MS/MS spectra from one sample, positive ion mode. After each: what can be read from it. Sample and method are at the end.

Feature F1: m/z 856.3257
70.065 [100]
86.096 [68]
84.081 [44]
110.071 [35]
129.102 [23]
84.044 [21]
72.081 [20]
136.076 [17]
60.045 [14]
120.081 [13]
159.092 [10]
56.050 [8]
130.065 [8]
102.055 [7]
Fragments with one fitting formula: 159.092 C10H11N2+, 136.076 C8H10NO+, 130.065 C9H8N+, 120.081 C8H10N+, 102.055 C4H8NO2+, 86.096 C5H12N+, 84.081 C5H10N+, 84.044 C4H6NO+, 72.081 C4H10N+, 70.065 C4H8N+, 60.045 C2H6NO+, 56.050 C3H6N+. Often a marker: 136.076 (tyrosine immonium), 86.096 (leucine or isoleucine immonium), 84.081 (lysine or pipecolate immonium); isomers are possible. No formula scored well. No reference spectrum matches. It comes off at 4.9 min.

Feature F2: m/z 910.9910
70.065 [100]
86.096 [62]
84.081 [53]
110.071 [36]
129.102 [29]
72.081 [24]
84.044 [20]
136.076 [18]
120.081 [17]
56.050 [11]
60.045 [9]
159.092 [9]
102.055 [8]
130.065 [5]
Fragments with one fitting formula: 159.092 C10H11N2+, 136.076 C8H10NO+, 130.065 C9H8N+, 129.102 C6H13N2O+, 120.081 C8H10N+, 102.055 C4H8NO2+, 86.096 C5H12N+, 84.081 C5H10N+, 84.044 C4H6NO+, 72.081 C4H10N+, 70.065 C4H8N+, 60.045 C2H6NO+, 56.050 C3H6N+. Often a marker: 136.076 (tyrosine immonium), 120.081 (phenylalanine immonium), 86.096 (leucine or isoleucine immonium); isomers are possible. No formula scored well. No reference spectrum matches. It comes off at 5.0 min.

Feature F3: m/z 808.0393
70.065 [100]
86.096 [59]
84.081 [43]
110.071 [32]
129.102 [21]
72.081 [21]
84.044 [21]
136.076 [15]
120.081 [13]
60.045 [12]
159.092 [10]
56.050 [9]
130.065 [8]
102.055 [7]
Fragments with one fitting formula: 159.092 C10H11N2+, 136.076 C8H10NO+, 130.065 C9H8N+, 120.081 C8H10N+, 102.055 C4H8NO2+, 86.096 C5H12N+, 84.081 C5H10N+, 84.044 C4H6NO+, 72.081 C4H10N+, 70.065 C4H8N+, 60.045 C2H6NO+, 56.050 C3H6N+. Often a marker: 86.096 (leucine or isoleucine immonium), 84.081 (lysine or pipecolate immonium), 84.044 (glutamate or glutamine fragment); isomers are possible. No formula scored well. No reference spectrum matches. It comes off at 5.0 min.

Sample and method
Mass spectrometer: Q Exactive
Run type: blank
Project: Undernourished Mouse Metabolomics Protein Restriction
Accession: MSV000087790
